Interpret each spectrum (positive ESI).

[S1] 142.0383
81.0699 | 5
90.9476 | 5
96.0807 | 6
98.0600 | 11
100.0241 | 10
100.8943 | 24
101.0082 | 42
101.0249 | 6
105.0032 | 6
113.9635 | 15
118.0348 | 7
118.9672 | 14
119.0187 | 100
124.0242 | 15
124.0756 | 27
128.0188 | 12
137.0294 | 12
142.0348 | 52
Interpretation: Not annotated. Observed at 0.4 min.

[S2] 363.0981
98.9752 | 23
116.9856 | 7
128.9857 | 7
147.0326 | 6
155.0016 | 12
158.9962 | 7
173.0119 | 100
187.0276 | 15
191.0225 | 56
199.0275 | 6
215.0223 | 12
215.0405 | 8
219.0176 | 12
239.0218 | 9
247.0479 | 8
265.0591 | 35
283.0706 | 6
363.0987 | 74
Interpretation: Likely metal adduct ion. Confidence 0.56. Observed at 0.5 min.

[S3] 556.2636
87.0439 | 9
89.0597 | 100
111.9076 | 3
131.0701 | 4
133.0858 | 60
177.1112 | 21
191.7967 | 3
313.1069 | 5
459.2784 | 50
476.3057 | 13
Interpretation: [M+NH4]+ of C20H42O14S; best candidate, uncertain: O=S(=O)(O)OCCOCCOCCOCCOCCOCCOCCOCCOCCOCCO. Likely class: Organic sulfuric acids and derivatives. Confidence 0.65. Observed at 2.3 min.
Annotated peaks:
87.0439 C4H7O2+
89.0597 C4H9O2+
133.0858 C6H13O3+
177.1112 C8H17O4+
459.2784 C20H43O11+
Candidates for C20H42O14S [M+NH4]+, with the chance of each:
O=S(=O)(O)OCCOCCOCCOCCOCCOCCOCCOCCOCCOCCO (0.65)
not listed (0.35)

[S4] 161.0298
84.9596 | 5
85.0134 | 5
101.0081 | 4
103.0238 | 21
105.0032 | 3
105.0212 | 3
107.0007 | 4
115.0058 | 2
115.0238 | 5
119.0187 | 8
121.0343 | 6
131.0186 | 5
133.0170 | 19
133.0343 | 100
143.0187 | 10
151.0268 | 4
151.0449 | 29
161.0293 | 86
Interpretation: Probably not a sample metabolite as such: magnesium adduct ion, MgC4H9O5+. This scan alone may not settle the call. Confidence 0.89. Observed at 0.4 min.

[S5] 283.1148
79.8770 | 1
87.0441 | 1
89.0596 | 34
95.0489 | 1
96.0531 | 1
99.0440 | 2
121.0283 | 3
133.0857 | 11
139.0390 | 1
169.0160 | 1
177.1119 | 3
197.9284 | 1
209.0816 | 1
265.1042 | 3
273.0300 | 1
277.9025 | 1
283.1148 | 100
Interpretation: Tentative composition C12H20NaO6+. This scan alone may not settle the call. Confidence 0.79. Observed at 0.7 min.
Annotated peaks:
89.0596 C4H9O2+
99.0440 C5H7O2+
121.0283 C7H5O2+
133.0857 C6H13O3+
177.1119 C8H17O4+
265.1042 C12H18NaO5+
283.1148 precursor

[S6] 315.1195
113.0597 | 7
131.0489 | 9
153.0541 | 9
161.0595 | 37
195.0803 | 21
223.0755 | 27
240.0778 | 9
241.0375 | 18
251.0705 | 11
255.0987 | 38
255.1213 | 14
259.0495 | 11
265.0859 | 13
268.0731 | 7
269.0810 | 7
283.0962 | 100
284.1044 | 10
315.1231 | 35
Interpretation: Precursor loses C2H4O2 to 255.0987. Small ions: 153.0541 C8H9O3+, 113.0597 C6H9O2+. Observed at 2.0 min.

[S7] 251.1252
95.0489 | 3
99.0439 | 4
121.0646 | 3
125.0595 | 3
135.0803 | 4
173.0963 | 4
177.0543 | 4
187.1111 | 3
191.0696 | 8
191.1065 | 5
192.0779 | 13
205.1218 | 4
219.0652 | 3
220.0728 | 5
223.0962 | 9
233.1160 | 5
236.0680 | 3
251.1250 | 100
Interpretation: Composition C12H20NaO4+; not identified further. Another ion of the same compound would help confirm this. Observed at 2.1 min.

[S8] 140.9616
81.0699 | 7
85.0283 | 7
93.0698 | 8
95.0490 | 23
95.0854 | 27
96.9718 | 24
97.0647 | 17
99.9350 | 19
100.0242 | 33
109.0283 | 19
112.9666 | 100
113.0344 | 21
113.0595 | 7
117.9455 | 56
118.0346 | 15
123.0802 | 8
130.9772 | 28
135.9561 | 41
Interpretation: Likely inorganic or metal-containing ion. Confidence 0.80. Observed at 0.5 min.

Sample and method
Source given for the study: Homo sapiens
Mass spectrometer: Q Exactive
Setting: house
Material: surface swab
Extract: ethanol
Title: Homechem LCMS data
Accession: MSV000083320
